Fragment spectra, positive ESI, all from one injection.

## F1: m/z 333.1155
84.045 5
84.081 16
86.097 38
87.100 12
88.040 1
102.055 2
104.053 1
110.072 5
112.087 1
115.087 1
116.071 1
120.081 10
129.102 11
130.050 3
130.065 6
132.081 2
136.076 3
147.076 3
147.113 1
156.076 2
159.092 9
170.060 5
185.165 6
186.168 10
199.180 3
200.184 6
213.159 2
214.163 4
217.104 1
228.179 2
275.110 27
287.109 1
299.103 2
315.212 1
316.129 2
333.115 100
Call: By mass alone: 129.102 C6H13N2O+, 86.097 C5H12N+, 84.081 C5H10N+. Possible markers: 86.097 (leucine or isoleucine immonium), 84.081 (lysine or pipecolate immonium). Retention time: 125 s.

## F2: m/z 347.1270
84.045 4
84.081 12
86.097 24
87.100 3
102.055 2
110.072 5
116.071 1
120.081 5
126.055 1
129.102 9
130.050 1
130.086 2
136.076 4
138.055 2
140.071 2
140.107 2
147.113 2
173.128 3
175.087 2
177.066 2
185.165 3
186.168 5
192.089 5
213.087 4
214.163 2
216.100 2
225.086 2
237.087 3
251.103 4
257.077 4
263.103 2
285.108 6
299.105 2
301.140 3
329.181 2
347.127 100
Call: By mass alone: 129.102 C6H13N2O+, 86.097 C5H12N+, 84.081 C5H10N+. Possible markers: 86.097 (leucine or isoleucine immonium), 84.081 (lysine or pipecolate immonium). Tentative formulas, best first: C14H23N2O6S+ (86% of fragment height). Retention time: 101 s.

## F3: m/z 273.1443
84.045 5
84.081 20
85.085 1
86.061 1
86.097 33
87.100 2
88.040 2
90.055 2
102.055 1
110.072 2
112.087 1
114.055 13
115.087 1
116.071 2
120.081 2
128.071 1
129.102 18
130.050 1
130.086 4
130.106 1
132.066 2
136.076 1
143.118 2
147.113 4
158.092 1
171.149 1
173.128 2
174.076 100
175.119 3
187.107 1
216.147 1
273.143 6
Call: Fragments: 174.076 C7H12NO4+, 129.102 C6H13N2O+, 114.055 C5H8NO2+, 86.097 C5H12N+, 84.081 C5H10N+, 84.045 C4H6NO+. C12H21N2O5+; most likely C12H20N2O5 as [M+H]+. No structure assigned. Class: Carboxylic acids and derivatives. Retention time: 98 s.

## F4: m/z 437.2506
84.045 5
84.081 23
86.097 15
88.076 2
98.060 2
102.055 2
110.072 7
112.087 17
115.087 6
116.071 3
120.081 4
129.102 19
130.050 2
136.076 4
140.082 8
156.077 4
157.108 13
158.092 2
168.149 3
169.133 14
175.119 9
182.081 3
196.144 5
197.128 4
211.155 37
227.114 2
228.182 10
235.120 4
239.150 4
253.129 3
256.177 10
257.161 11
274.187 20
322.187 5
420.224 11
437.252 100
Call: Mass differences fit NH3 to 420.224. Main product ions: 274.187 C11H24N5O3+, 211.155 C10H19N4O+, 129.102 C6H13N2O+, 84.081 C5H10N+. Tentatively Arg-Val-Tyr, CC(C)C(NC(=O)C(N)CCCN=C(N)N)C(=O)NC(Cc1ccc(O)cc1)C(=O)O or a related isomer (C20H32N6O5, [M+H]+). Class: Polypeptides. Retention time: 89 s.
Structure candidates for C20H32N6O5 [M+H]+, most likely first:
- 0.34 Arg-Val-Tyr, CC(C)C(NC(=O)C(N)CCCN=C(N)N)C(=O)NC(Cc1ccc(O)cc1)C(=O)O
- 0.66 something else

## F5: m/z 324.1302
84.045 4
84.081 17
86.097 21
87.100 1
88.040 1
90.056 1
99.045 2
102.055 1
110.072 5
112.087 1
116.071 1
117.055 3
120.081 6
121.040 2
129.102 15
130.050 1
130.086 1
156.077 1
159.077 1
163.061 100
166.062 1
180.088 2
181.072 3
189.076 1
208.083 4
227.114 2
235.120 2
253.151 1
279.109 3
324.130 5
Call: Assigned ions: 163.061 C7H7N4O+, 129.102 C6H13N2O+, 120.081 C8H10N+, 110.072 C5H8N3+, 86.097 C5H12N+, 84.081 C5H10N+. C13H18N5O5+; most likely C13H17N5O5 as [M+H]+. No structure assigned. Class: Purine nucleosides. Retention time: 125 s.

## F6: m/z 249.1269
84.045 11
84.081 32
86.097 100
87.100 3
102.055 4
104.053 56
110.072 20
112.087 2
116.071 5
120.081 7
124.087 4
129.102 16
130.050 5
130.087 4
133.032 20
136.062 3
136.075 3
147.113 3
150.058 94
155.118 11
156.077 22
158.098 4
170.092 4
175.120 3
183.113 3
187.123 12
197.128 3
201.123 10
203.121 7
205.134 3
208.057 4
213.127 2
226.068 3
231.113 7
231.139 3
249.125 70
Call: Tentative formulas, best first: C10H21N2O3S+ (79% of fragment height). If right, neutral C10H20N2O3S, [M+H]+. Under C10H21N2O3S+: fragment formulas: 150.058 C5H12NO2S+, 133.032 C5H9O2S+, 129.102 C6H13N2O+, 104.053 C4H10NS+, 86.097 C5H12N+, 84.081 C5H10N+. Retention time: 86 s.

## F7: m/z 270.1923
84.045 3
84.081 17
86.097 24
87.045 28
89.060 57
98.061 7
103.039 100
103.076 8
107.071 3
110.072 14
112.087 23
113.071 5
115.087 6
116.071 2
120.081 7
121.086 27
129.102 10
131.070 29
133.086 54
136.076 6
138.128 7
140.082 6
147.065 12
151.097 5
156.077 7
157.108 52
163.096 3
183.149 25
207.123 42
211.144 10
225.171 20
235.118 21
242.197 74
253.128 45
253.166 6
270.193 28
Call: Mass differences fit CO to 242.197, CH3NO to 225.171. C12H24N5O2+; most likely C12H23N5O2 as [M+H]+. No structure assigned. Class: Carboxylic acids and derivatives. A better scan would help confirm this. Retention time: 123 s.

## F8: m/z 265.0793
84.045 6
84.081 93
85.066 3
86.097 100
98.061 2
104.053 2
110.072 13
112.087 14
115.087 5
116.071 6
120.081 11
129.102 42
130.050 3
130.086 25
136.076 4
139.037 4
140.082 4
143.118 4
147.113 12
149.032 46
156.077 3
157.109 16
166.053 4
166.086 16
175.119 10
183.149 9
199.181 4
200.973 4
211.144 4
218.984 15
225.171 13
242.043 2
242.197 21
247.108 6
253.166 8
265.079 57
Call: By mass alone: 129.102 C6H13N2O+, 86.097 C5H12N+, 84.081 C5H10N+. Possible markers: 86.097 (leucine or isoleucine immonium), 84.081 (lysine or pipecolate immonium). Retention time: 84 s.

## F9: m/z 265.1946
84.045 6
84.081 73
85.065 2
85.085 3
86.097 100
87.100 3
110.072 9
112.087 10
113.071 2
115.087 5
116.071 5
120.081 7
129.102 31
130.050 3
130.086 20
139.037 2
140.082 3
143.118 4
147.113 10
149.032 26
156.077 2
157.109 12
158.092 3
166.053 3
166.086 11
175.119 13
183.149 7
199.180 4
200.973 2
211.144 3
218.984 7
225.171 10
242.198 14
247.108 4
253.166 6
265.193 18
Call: By mass alone: 147.113 C6H15N2O2+, 86.097 C5H12N+. Possible markers: 86.097 (leucine or isoleucine immonium). Tentative formulas, best first: C12H29N2O2S+ (57% of fragment height). Retention time: 85 s.

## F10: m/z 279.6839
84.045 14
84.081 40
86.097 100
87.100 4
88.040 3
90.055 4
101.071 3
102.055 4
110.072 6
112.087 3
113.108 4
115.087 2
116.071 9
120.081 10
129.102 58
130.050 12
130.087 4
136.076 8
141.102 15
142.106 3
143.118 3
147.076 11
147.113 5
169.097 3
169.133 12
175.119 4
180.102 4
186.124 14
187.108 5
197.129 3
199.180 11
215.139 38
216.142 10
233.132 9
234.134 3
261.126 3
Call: No annotation. Retention time: 98 s.

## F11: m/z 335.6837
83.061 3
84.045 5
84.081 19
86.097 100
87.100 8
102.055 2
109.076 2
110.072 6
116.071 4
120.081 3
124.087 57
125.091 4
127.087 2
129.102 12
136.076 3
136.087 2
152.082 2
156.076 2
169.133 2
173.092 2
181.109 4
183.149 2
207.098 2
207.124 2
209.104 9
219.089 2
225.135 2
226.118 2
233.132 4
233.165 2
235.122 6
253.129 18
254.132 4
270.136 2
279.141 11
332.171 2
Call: By mass alone: 124.087 C6H10N3+, 86.097 C5H12N+, 84.081 C5H10N+. Possible markers: 86.097 (leucine or isoleucine immonium), 84.081 (lysine or pipecolate immonium). Retention time: 94 s.

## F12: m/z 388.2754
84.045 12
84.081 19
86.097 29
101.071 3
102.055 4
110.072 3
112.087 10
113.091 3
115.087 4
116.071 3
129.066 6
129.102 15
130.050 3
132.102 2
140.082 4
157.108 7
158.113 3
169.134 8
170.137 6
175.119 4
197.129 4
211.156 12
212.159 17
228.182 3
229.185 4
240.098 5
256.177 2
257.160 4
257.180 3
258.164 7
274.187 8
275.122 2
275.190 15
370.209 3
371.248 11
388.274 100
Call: C17H35N6O4+; most likely C17H34N6O4 as [M+H]+. No structure assigned. The selected precursor is its M+1 isotope peak. Retention time: 124 s.

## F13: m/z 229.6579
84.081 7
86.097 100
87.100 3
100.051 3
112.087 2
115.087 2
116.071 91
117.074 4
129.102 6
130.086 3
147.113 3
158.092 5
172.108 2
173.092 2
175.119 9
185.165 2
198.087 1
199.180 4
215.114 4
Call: No annotation. Retention time: 123 s.

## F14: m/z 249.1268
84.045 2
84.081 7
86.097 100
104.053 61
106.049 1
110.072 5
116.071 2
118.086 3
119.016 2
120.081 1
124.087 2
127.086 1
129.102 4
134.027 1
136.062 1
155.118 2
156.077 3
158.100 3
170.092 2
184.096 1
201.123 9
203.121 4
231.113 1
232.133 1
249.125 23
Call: Peaks explained: 201.123 C9H17N2O3+, 104.053 C4H10NS+, 86.097 C5H12N+. Tentatively met-val, CSCCC(N)C(=O)NC(C(=O)O)C(C)C or a related isomer (C10H20N2O3S, [M+H]+). Class: Carboxylic acids and derivatives. Retention time: 109 s.
Structure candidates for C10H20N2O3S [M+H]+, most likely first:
- 0.43 met-val, CSCCC(N)C(=O)NC(C(=O)O)C(C)C
- 0.57 something else

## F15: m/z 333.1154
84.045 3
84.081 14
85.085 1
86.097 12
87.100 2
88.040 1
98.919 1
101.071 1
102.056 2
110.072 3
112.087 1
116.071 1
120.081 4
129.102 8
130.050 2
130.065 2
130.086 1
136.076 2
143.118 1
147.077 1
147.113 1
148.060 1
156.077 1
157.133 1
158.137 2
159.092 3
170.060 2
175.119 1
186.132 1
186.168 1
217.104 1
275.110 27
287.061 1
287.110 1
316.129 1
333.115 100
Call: By mass alone: 129.102 C6H13N2O+, 86.097 C5H12N+, 84.081 C5H10N+. Possible markers: 86.097 (leucine or isoleucine immonium), 84.081 (lysine or pipecolate immonium). Retention time: 79 s.

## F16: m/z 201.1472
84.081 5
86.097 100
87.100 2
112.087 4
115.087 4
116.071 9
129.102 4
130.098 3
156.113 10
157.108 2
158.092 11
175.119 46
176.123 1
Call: By mass alone: 158.092 C6H12N3O2+, 156.113 C7H14N3O+. Retention time: 105 s.

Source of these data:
Source given for the study: Lingulodinium
Mass spectrometer: Q Exactive
Sample: material: seawater dissolved organic matter (PPL extracted); setting: coastal pier, red tide bloom; method: positive mode
Dataset: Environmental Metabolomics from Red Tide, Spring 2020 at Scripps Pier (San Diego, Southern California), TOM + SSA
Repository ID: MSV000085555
